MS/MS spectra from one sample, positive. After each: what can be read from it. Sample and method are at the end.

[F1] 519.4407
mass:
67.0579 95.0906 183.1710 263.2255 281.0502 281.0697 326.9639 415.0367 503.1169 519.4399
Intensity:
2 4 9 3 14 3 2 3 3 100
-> Ion formula probably C33H59O4+. May be an in-source fragment. Elutes at 593 s.

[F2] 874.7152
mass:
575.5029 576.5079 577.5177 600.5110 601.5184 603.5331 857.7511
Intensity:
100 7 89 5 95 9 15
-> Ion formula probably C51H97NNaO8+. This ion alone may not settle the call. Estimated probability 0.51. Elutes at 594 s.

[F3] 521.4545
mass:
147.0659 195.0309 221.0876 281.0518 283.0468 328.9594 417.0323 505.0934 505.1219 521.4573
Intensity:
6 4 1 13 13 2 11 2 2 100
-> Likely siloxane background ion. Estimated probability 0.95. Elutes at 595 s.

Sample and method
Source given for the study: Homo sapiens/Rattus norvegicus
Method: QTOF positive mode
Study: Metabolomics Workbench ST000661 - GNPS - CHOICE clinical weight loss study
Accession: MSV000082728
